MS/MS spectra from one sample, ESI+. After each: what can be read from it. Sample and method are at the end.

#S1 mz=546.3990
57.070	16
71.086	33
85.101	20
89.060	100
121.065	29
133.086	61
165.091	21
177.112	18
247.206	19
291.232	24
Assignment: Tentatively CCCCCCCCCc1ccc(OCCOCCOCCOCCOCCOCCOCCO)cc1 or a related isomer (C29H52O8, [M+NH4]+). Class: Benzene and substituted derivatives. Estimated probability 0.52. Elutes at 5.7 min.
Assigned peaks: 57.070: C4H9+; 71.086: C5H11+; 85.101: C6H13+; 121.065: C8H9O+; 165.091: C10H13O2+; 247.206: C17H27O+; 291.232: C19H31O2+
Chance of each structure for C29H52O8 [M+NH4]+: CCCCCCCCCc1ccc(OCCOCCOCCOCCOCCOCCOCCO)cc1, p=22%; CCCCCCC(C)(C)c1ccc(OCCOCCOCCOCCOCCOCCOCCO)cc1, p=18%; other, p=60%

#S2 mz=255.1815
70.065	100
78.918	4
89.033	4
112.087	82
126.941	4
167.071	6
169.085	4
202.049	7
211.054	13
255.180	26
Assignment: Tentative composition C12H23N4O2+. Estimated probability 0.64. Elutes at 1.8 min.
Assigned peaks: 70.065: C4H8N+ (C8H15N3O2 lost); 112.087: C5H10N3+ (C7H13NO2 lost); 255.180: precursor

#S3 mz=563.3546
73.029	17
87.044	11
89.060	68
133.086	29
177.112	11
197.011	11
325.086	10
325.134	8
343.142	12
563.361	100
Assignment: Fragments with one fitting formula: 133.086 C6H13O3+, 89.060 C4H9O2+, 87.044 C4H7O2+, 73.029 C3H5O2+. Elutes at 3.7 min.

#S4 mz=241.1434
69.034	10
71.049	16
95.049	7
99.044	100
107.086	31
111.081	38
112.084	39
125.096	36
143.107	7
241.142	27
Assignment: Ion C13H21O4+, likely [M+H]+ of C13H20O4; structure open. Estimated probability 0.82. Elutes at 2.6 min.
Assigned peaks: 69.034: C4H5O+ (C9H16O3 lost); 71.049: C4H7O+ (C9H14O3 lost); 95.049: C6H7O+ (C7H14O3 lost); 99.044: C5H7O2+ (C8H14O2 lost); 107.086: C8H11+ (C5H10O4 lost); 111.081: C7H11O+ (C6H10O3 lost); 125.096: C8H13O+ (C5H8O3 lost); 143.107: C8H15O2+ (C5H6O2 lost); 241.142: precursor
Chance of each structure for C13H20O4 [M+H]+: 6,6-dimethylundecane-2,5,7,10-tetrone, CC(=O)CCC(=O)C(C)(C)C(=O)CCC(C)=O (in silico), p=9%; tridecane-2,5,9,12-tetrone, CC(=O)CCC(=O)CCCC(=O)CCC(C)=O, p=5%; tridecane-2,5,8,12-tetrone, CC(=O)CCCC(=O)CCC(=O)CCC(C)=O, p=3%; other, p=83%

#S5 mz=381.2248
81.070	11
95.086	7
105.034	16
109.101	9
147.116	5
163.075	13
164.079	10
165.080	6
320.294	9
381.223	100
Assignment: Tentative composition C19H34NaO6+. This ion alone may not settle the call. Estimated probability 0.87. Elutes at 5.3 min.
Assigned peaks: 81.070: C6H9+; 95.086: C7H11+; 105.034: C7H5O+; 109.101: C8H13+; 163.075: C10H11O2+; 381.223: precursor

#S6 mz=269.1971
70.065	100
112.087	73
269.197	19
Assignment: Tentative composition C13H25N4O2+. Estimated probability 0.71. Elutes at 2.4 min.
Assigned peaks: 70.065: C4H8N+ (C9H17N3O2 lost); 112.087: C5H10N3+ (C8H15NO2 lost); 269.197: precursor

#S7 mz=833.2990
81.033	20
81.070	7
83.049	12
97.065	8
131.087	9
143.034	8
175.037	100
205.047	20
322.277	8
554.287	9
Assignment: Fragments with one fitting formula: 143.034 C6H7O4+, 97.065 C6H9O+, 83.049 C5H7O+, 81.070 C6H9+, 81.033 C5H5O+. Elutes at 3.7 min.

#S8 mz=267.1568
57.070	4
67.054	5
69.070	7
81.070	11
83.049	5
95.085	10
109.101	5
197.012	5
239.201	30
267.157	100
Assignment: Tentative composition C13H24NaO4+. Possibly formed in the source. Estimated probability 0.65. Elutes at 5.1 min.
Assigned peaks: 57.070: C4H9+; 67.054: C5H7+; 69.070: C5H9+ (C8H15NaO4 lost); 81.070: C6H9+ (C7H15NaO4 lost); 83.049: C5H7O+ (C8H17NaO3 lost); 95.085: C7H11+ (C6H13NaO4 lost); 109.101: C8H13+ (C5H11NaO4 lost); 267.157: precursor

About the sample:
Source: Homo sapiens
Acquired on: Q Exactive
Preparation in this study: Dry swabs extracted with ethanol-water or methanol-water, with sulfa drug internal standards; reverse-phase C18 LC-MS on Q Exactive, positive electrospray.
Sample metadata: extract: ethanol-water (1:1); treatment: bacteriophage therapy with antibiotics; time: day 16; clinical group: Staphylococcus aureus device infection; material: skin swab; method: C18 reverse phase, positive ESI, Q Exactive
Project: Bacteriophage
Repository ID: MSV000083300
